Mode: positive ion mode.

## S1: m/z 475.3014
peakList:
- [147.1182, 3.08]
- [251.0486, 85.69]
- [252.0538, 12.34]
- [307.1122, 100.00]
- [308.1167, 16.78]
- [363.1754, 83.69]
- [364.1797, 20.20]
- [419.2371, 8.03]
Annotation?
C28H44O4P+; most likely C28H43O4P as [M+H]+. No structure assigned. Class: Organic phosphoric acids and derivatives. Confidence 0.90. RT = 487 s.
Chance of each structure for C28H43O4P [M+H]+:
- bis(2,4-ditert-butylphenyl) hydrogen phosphate, CC(C)(C)c1ccc(OP(=O)(O)Oc2ccc(C(C)(C)C)cc2C(C)(C)C)c(C(C)(C)C)c1, p=0.30
- bis(2,6-ditert-butylphenyl) hydrogen phosphate, CC(C)(C)c1cccc(C(C)(C)C)c1OP(=O)(O)Oc1c(C(C)(C)C)cccc1C(C)(C)C, p=0.07
- CC(C)(C)CC(C)(C)c1ccc(OP(=O)(O)Oc2ccc(C(C)(C)CC(C)(C)C)cc2)cc1, p=0.04
- bis(3,5-ditert-butylphenyl) hydrogen phosphate, CC(C)(C)c1cc(OP(=O)(O)Oc2cc(C(C)(C)C)cc(C(C)(C)C)c2)cc(C(C)(C)C)c1, p=0.03
- not listed, p=0.56
Peak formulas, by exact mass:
- 307.1122 C16H20O4P+
- 363.1754 C20H28O4P+
- 419.2371 C24H36O4P+ (C4H8 lost)

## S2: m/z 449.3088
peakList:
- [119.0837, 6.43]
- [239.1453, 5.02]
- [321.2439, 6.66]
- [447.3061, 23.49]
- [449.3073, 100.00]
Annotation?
Ion formula probably C28H42NaO3+. This ion alone may not settle the call. RT = 483 s

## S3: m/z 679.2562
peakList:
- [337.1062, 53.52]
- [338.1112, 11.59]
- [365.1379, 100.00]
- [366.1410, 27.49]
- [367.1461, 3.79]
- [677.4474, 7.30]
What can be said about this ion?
Formula candidates: C40H39O10+ (75% of fragment height). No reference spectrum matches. RT = 514 s

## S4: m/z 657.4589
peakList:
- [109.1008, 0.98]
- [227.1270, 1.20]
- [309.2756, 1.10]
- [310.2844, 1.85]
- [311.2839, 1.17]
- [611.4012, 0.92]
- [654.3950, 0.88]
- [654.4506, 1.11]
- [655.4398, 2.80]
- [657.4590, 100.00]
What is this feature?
The ion is C34H66NaO10+. This scan alone may not settle the call. RT = 512 s

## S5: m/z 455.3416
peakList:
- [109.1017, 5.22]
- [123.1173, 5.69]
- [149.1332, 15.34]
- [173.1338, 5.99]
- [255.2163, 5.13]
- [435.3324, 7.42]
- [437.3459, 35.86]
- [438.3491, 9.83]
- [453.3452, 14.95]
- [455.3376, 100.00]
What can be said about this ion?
Precursor loses HF to 435.3324. Fragments with one fitting formula: 149.1332 C11H17+. No formula scored well. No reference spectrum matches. RT = 509 s

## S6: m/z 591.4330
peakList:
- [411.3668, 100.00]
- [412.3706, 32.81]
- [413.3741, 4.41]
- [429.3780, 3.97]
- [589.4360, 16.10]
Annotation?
Ion formula probably C35H59O7+. This scan alone may not settle the call. Confidence 0.70. RT = 479 s.
Chance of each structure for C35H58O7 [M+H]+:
- CCC(CCC(C)C1CCC2C3C(=O)C=C4CC(OC5OC(CO)C(O)C(O)C5O)CCC4(C)C3CCC12C)C(C)C, p=0.30
- not listed, p=0.70
Peak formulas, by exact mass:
- 411.3668 C29H47O+

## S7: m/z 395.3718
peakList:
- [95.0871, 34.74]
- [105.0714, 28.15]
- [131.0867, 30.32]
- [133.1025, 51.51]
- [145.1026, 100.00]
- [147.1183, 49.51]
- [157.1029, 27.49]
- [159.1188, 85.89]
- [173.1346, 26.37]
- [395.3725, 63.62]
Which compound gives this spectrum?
Ion formula probably C29H47+. Class: Steroids and steroid derivatives. This scan alone may not settle the call. Confidence 0.87. RT = 469 s.
Peak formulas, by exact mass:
- 95.0871 C7H11+
- 105.0714 C8H9+
- 131.0867 C10H11+
- 133.1025 C10H13+
- 145.1026 C11H13+
- 147.1183 C11H15+
- 157.1029 C12H13+
- 159.1188 C12H15+
- 173.1346 C13H17+

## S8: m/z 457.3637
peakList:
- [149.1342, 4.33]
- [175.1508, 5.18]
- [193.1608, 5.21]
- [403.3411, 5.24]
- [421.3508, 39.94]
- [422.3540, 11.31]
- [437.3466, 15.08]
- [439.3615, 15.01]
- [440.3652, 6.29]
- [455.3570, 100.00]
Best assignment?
Ion formula probably C30H47O3+. The selected precursor is its M+2 isotope peak. Confidence 0.73. RT = 484 s

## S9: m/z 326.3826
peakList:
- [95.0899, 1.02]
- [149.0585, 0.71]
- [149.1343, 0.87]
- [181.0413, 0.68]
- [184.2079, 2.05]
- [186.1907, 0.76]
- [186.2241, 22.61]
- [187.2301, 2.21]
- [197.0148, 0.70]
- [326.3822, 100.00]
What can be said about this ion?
The ion is C22H48N+. This scan alone may not settle the call. RT = 474 s

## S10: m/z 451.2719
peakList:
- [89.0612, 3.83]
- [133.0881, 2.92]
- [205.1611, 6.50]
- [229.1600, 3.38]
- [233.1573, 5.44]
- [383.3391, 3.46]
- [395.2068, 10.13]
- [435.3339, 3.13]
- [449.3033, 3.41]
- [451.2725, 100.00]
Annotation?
C23H40NaO7+; most likely C23H40O7 as [M+Na]+. No structure assigned. This ion alone may not settle the call. Confidence 0.75. RT = 472 s.
Peak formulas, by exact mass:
- 89.0612 C4H9O2+
- 205.1611 C14H21O+
- 229.1600 C16H21O+
- 395.2068 C19H32NaO7+ (C4H8 lost)

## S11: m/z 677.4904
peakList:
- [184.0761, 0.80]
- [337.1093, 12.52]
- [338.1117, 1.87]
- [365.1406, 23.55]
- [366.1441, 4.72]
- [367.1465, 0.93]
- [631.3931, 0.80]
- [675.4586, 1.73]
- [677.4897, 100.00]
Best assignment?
Ion formula probably C34H70NaO11+. This ion alone may not settle the call. Confidence 0.65. RT = 468 s

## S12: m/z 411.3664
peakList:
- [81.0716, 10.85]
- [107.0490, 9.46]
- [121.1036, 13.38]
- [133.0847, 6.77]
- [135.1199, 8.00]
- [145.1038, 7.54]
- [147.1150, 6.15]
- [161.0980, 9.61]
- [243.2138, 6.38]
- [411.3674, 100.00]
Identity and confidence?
Ion formula probably C29H47O+. This scan alone may not settle the call. Confidence 0.72. RT = 481 s.
Chance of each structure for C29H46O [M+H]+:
- CCC(C=CC(C)C1CCC2C3CC(=O)C4CC=CCC4(C)C3CCC12C)C(C)C, p=0.06
- CCC(C=CC(C)C1CCC2C3CC(=O)C45CC4CCC5(C)C3CCC12C)C(C)C, p=0.06
- 7-dehydroporiferasterol, CCC(C=CC(C)C1CCC2C3=CC=C4CC(O)CCC4(C)C3CCC21C)C(C)C, p=0.06
- Stigmasta-4,6-dien-3-one, CCC(CCC(C)C1CCC2C3C=CC4=CC(=O)CCC4(C)C3CCC12C)C(C)C, p=0.03
- not listed, p=0.79
Peak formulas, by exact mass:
- 81.0716 C6H9+
- 107.0490 C7H7O+
- 147.1150 C11H15+
- 161.0980 C11H13O+
- 243.2138 C18H27+

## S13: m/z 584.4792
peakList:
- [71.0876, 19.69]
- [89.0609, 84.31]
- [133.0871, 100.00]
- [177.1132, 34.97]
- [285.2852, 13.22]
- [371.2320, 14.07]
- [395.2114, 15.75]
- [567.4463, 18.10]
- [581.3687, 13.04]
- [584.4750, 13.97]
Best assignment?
[M+NH4]+ of C30H62O9; a weak lead is CCCCCCCCCCCCCCOCCOCCOCCOCCOCCOCCOCCOCCO or something close to it. This scan alone may not settle the call. Confidence 0.53. RT = 486 s.
Chance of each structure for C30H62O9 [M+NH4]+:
- CCCCCCCCCCCCCCOCCOCCOCCOCCOCCOCCOCCOCCO, p=0.53
- not listed, p=0.47
Peak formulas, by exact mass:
- 89.0609 C4H9O2+
- 133.0871 C6H13O3+
- 177.1132 C8H17O4+
- 371.2320 C16H35O9+
- 567.4463 C30H63O9+ (NH3 lost)
- 584.4750 C30H66NO9+ precursor

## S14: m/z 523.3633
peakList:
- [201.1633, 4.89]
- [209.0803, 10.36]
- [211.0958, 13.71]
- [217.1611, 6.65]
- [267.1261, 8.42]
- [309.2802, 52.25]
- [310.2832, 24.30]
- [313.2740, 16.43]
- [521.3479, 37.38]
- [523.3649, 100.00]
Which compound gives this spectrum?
Ion formula probably C28H52NaO7+. RT = 514 s.
Peak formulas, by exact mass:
- 217.1611 C15H21O+
- 313.2740 C19H37O3+
- 523.3649 C28H52NaO7+ precursor

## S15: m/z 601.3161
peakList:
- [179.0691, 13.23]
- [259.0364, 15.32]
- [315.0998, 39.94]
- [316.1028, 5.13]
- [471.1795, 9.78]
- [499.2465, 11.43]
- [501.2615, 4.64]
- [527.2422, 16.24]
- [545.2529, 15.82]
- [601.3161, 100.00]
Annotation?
C28H51NaO10P+; most likely C28H51O10P as [M+Na]+. No structure assigned. This scan alone may not settle the call. Confidence 0.78. RT = 495 s.
Peak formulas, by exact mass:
- 471.1795 C20H33NaO9P+
- 527.2422 C24H41NaO9P+ (C4H10O lost)
- 545.2529 C24H43NaO10P+ (C4H8 lost)
- 601.3161 C28H51NaO10P+ precursor

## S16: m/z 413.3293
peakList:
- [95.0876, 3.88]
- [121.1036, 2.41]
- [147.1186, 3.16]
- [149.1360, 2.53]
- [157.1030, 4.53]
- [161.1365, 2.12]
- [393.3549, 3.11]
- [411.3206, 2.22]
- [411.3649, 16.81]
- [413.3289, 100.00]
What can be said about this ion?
No formula scored well. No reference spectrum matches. RT = 479 s

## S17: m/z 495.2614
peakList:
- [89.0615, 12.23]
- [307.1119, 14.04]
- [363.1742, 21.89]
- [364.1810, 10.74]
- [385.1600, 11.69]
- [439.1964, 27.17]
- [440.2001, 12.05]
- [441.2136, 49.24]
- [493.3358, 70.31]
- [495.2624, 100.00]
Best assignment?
Ion formula probably C30H40O4P+. This scan alone may not settle the call. RT = 486 s

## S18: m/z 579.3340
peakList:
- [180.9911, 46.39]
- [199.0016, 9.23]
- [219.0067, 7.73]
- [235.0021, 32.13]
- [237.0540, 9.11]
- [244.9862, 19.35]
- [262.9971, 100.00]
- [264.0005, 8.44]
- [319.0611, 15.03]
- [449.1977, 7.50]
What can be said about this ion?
Ion formula probably C28H52O10P+. This scan alone may not settle the call. RT = 494 s

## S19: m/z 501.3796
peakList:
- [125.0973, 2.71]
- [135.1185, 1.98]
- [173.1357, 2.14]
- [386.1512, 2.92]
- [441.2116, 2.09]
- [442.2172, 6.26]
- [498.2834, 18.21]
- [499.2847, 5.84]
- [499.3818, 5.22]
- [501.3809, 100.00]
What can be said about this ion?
Ion formula probably C26H54NaO7+. This ion alone may not settle the call. RT = 491 s

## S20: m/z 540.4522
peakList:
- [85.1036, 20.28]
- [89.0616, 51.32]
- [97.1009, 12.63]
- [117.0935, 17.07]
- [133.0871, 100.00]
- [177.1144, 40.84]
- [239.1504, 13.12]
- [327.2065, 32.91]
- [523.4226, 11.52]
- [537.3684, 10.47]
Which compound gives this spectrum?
Ion formula probably C28H62NO8+. This scan alone may not settle the call. Confidence 0.75. RT = 473 s.
Peak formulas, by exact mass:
- 97.1009 C7H13+
- 239.1504 C10H23O6+
- 523.4226 C28H59O8+ (NH3 lost)

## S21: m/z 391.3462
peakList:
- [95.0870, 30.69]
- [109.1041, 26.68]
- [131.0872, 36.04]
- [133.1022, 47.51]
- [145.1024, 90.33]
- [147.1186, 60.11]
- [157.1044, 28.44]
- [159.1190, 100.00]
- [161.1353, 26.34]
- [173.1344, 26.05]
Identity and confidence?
Fragments with one fitting formula: 95.0870 C7H11+. No formula scored well. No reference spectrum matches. RT = 476 s

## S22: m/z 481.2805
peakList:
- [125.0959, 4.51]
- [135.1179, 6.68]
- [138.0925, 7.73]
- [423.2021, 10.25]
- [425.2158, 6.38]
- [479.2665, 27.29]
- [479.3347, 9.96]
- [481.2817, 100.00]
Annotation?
Ion formula probably C32H37N2O2+. This scan alone may not settle the call. RT = 497 s

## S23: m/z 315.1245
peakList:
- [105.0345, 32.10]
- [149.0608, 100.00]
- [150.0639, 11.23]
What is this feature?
[M+H]+ of C18H18O5; probably Diethylene glycol dibenzoate, O=C(OCCOCCOC(=O)c1ccccc1)c1ccccc1 or a near isomer. Confidence 0.89. RT = 498 s.
Chance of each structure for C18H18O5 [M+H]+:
- Diethylene glycol dibenzoate, O=C(OCCOCCOC(=O)c1ccccc1)c1ccccc1, p=0.42
- not listed, p=0.58
Peak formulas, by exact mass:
- 105.0345 C7H5O+
- 149.0608 C9H9O2+

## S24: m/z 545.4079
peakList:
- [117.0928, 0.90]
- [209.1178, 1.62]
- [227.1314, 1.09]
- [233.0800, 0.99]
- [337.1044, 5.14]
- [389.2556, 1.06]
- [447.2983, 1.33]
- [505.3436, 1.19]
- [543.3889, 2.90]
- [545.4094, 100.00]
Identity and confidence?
Ion formula probably C28H58NaO8+. This ion alone may not settle the call. RT = 476 s

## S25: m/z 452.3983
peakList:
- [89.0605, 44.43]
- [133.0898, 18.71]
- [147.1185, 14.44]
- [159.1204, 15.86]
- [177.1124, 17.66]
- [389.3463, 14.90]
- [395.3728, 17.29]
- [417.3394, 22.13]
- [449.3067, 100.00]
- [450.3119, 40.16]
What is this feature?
Ion formula probably C24H54NO6+. This scan alone may not settle the call. RT = 489 s

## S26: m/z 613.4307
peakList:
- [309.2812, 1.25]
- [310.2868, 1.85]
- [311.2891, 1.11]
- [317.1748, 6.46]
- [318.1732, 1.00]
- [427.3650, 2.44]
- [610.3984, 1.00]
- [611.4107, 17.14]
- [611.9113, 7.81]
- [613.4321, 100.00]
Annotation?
Ion formula probably C32H62NaO9+. This ion alone may not settle the call. RT = 513 s

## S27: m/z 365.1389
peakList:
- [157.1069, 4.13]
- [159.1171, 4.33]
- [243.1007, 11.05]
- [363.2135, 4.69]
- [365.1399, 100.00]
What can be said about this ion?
Ion formula probably C20H22NaO5+. This scan alone may not settle the call. Confidence 0.75. RT = 493 s.
Peak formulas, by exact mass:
- 159.1171 C12H15+
- 365.1399 C20H22NaO5+ precursor

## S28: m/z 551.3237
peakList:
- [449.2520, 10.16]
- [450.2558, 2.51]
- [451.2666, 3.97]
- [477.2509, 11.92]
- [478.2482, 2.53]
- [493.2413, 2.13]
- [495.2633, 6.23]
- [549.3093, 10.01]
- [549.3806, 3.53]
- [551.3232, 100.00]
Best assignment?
Ion formula probably C33H44FN2O4+. This scan alone may not settle the call. Confidence 0.73. RT = 506 s.
Chance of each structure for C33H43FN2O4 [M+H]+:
- Cc1nc2c(cc(C3CCC(C)(C)CC3)n2C)c(-c2cc(F)c3c(c2C)CCCO3)c1C(OC(C)(C)C)C(=O)O, p=0.27
- not listed, p=0.73
Peak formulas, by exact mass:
- 449.2520 C29H34FO3+
- 477.2509 C29H34FN2O3+ (C4H10O lost)
- 495.2633 C29H36FN2O4+ (C4H8 lost)
- 551.3232 C33H44FN2O4+ precursor

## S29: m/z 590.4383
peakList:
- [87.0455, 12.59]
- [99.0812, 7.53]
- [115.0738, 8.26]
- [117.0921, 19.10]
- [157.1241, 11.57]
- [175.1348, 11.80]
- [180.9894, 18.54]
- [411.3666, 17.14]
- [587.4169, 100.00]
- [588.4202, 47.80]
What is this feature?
Fragments with one fitting formula: 157.1241 C9H17O2+, 87.0455 C4H7O2+. No formula scored well. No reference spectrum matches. RT = 505 s

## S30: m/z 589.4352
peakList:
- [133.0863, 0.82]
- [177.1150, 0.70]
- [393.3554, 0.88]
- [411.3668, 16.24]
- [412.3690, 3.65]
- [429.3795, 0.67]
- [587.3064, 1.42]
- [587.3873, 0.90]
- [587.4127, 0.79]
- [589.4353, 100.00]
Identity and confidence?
Ion formula probably C30H62NaO9+. This ion alone may not settle the call. RT = 485 s

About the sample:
Organism: Homo sapiens
Acquired on: maXis
Preparation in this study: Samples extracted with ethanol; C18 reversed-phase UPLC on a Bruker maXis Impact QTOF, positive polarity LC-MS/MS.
Method: C18 RP-UPLC maXis Impact positive mode
Material: feces
Clinical group: healthy late preterm infant
